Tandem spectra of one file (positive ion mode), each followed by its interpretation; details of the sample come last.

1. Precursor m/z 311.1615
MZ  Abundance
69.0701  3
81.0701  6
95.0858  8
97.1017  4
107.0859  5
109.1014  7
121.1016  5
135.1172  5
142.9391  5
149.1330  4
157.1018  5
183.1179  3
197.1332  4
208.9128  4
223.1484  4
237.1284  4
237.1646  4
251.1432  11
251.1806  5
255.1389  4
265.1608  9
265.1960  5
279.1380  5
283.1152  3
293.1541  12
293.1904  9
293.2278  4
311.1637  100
The ion is C18H24NaO3+. Another ion of the same compound would help confirm this. Confidence 0.90. Retention 18.8 min.

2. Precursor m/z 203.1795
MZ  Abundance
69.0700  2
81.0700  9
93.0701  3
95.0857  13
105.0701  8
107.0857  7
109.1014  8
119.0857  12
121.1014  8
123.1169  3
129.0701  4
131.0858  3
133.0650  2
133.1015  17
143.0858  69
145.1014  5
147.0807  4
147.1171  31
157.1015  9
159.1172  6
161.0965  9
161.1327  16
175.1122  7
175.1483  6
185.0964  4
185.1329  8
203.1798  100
Neutral losses: C3H6 to 161.1327, C4H8 to 147.1171. Assigned ions: 161.1327 C12H17+, 147.1171 C11H15+, 133.1015 C10H13+, 119.0857 C9H11+, 95.0857 C7H11+, 81.0700 C6H9+. The ion is C15H23+. Confidence 1.00. Retention 18.6 min.

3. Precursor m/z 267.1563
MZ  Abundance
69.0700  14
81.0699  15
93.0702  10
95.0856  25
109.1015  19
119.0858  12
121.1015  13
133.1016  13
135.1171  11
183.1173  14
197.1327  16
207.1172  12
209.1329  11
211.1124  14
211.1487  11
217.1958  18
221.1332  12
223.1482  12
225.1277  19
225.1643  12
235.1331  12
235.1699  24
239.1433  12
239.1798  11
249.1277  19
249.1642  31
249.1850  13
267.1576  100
Tentative composition C13H24NaO4+. Another ion of the same compound would help confirm this. Retention 18.9 min.

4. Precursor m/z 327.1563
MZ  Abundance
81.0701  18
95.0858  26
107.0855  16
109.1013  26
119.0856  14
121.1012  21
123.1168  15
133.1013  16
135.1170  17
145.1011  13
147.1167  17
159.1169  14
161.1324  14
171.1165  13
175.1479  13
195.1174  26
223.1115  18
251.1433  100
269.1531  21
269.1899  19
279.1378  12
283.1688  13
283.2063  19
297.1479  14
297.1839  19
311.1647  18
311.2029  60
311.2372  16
Ion C18H24NaO4+, likely [M+Na]+ of C18H24O4; structure open. A better scan would help confirm this. Confidence 0.73. Retention 18.7 min.
Candidates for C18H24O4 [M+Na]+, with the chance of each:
  Estetrol, CC12CCC3c4ccc(O)cc4CCC3C1C(O)C(O)C2O, p=12%
  not listed, p=88%

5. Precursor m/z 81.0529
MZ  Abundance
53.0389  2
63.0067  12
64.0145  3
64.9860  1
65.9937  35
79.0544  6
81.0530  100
Tentative composition C5H6N+. What was isolated is the M+1 isotope of that ion. Retention 18.7 min.

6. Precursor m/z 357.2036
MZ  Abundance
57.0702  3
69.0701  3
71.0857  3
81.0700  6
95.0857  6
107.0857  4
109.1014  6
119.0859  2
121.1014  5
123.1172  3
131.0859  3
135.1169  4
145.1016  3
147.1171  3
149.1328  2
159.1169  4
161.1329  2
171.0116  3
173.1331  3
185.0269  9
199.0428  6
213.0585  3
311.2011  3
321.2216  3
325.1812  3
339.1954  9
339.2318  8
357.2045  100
Fragments: 339.1954 C20H28NaO3+, 109.1014 C8H13+, 95.0857 C7H11+, 81.0700 C6H9+. Ion C20H30NaO4+, likely [M+Na]+ of C20H30O4; structure open. Confidence 0.81. Retention 18.6 min.

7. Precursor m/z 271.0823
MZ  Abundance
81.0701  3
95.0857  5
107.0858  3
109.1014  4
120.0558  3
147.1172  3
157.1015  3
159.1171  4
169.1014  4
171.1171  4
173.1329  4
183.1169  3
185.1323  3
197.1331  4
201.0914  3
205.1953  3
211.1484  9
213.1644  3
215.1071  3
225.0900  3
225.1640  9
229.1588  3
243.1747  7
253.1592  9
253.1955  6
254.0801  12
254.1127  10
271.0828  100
Fragments with one fitting formula: 120.0558 C6H6N3+, 109.1014 C8H13+, 95.0857 C7H11+. Retention 18.8 min.

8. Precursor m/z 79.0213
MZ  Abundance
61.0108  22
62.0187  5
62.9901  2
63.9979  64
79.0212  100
Neutral losses: H2O to 61.0108. Dimethyl sulfoxide, C[S+](C)[O-]; C2H6OS, [M+H]+. No standard was run. Confidence 0.90. Retention 18.7 min.
Candidates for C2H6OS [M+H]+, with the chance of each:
  Dimethyl sulfoxide, C[S+](C)[O-], p=90%
  not listed, p=10%

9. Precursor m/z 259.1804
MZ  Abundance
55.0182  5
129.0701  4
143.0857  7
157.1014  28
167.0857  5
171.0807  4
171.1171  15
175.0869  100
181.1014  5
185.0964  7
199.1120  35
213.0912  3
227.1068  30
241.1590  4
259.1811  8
Assigned ions: 199.1120 C14H15O+, 175.0869 C10H11N2O+, 171.1171 C13H15+, 157.1014 C12H13+. Tentative composition C16H23N2O+. Confidence 0.61. Retention 18.9 min.
Candidates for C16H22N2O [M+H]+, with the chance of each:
  CCC(C)C(C)Nc1cc(OC)cc2cccnc12 (in silico), p=13%
  not listed, p=87%

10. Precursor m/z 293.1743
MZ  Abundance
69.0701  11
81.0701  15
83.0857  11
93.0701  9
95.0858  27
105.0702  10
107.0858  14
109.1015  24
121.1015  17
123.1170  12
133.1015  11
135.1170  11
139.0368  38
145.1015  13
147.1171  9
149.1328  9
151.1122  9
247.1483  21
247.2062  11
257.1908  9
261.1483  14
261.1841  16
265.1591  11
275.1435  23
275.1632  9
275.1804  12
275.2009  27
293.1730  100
Neutral losses: H2O to 275.1632, CH4O to 261.1483, C6H10O4 to 147.1171. Fragments with one fitting formula: 121.1015 C9H13+, 109.1015 C8H13+, 95.0858 C7H11+. Retention 18.9 min.

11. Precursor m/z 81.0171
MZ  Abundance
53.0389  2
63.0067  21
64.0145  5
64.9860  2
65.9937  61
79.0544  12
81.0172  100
Neutral losses: H2O to 63.0067. Retention 18.9 min.

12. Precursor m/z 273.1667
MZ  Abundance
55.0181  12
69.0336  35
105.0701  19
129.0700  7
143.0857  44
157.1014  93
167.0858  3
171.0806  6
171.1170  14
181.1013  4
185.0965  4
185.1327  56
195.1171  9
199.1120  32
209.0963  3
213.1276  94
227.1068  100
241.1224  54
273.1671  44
Fragments with one fitting formula: 157.1014 C12H13+, 143.0857 C11H11+, 69.0336 C4H5O+. Retention 18.8 min.

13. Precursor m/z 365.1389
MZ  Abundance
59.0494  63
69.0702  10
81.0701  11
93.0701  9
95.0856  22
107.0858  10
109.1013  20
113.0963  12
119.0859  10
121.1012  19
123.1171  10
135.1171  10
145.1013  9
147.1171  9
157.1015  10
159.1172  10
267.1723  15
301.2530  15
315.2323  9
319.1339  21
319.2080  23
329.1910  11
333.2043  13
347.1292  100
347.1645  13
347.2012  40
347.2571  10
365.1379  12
Neutral losses: H2O to 347.1292, CH2O2 to 319.1339. Fragments with one fitting formula: 109.1013 C8H13+, 95.0856 C7H11+, 59.0494 C3H7O+. Retention 18.7 min.

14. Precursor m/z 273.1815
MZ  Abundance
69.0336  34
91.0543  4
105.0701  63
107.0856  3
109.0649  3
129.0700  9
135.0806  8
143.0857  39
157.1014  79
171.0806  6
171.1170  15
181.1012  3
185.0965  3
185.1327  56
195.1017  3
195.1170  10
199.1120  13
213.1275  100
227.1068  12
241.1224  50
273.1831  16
Fragments with one fitting formula: 105.0701 C8H9+, 69.0336 C4H5O+. Retention 18.8 min.

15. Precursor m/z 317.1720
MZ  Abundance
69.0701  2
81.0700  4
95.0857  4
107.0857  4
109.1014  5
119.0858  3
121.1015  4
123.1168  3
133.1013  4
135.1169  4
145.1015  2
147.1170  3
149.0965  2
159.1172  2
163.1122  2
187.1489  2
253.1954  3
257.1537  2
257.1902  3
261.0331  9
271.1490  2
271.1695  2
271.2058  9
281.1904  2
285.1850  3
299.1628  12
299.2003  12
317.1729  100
Neutral losses: H2O to 299.1628. Main product ions: 299.1628 C17H24NaO3+, 135.1169 C10H15+, 121.1015 C9H13+, 109.1014 C8H13+, 95.0857 C7H11+, 81.0700 C6H9+. Tentative composition C17H26NaO4+. Confidence 0.59. Retention 18.6 min.

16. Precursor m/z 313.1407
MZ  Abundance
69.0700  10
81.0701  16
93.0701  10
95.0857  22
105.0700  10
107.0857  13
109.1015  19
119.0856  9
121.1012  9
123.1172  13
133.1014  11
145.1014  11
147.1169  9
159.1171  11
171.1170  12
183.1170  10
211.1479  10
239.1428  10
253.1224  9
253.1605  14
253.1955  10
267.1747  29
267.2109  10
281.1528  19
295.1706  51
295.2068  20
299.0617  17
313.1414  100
Fragments with one fitting formula: 109.1015 C8H13+, 95.0857 C7H11+, 81.0701 C6H9+. Retention 18.8 min.

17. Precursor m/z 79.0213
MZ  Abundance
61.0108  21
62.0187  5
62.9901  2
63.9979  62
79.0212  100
Neutral losses: H2O to 61.0108. Dimethyl sulfoxide, C[S+](C)[O-]; C2H6OS, [M+H]+. No standard was run. Confidence 0.90. Retention 18.9 min.
Candidates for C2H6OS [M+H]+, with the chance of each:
  Dimethyl sulfoxide, C[S+](C)[O-], p=90%
  not listed, p=10%

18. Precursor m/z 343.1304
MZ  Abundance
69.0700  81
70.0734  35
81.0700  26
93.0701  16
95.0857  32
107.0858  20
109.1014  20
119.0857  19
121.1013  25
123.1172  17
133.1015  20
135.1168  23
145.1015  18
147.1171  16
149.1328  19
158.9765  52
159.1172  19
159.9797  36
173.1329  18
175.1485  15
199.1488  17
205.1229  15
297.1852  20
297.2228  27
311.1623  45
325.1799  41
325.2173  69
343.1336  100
Ion C18H24KO4+, likely [M+K]+ of C18H24O4; structure open. Another ion of the same compound would help confirm this. Confidence 0.82. Retention 18.6 min.

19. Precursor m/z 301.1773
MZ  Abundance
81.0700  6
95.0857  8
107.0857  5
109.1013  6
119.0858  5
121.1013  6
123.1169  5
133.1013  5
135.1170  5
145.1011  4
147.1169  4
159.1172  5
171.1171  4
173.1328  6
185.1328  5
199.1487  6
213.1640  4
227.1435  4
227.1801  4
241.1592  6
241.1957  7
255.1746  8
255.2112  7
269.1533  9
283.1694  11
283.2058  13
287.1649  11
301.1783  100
Fragments with one fitting formula: 121.1013 C9H13+, 109.1013 C8H13+, 95.0857 C7H11+. Retention 18.8 min.

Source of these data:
Acquired on: Q Exactive HF
Study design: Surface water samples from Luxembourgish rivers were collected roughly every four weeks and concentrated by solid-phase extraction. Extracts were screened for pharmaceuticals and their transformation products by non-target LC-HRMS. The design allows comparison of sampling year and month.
Material: river surface water
Extract: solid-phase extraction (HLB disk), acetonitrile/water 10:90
Method: LC-HRMS Q Exactive HF, positive mode
Setting: river, Luxembourg monitoring
Dataset: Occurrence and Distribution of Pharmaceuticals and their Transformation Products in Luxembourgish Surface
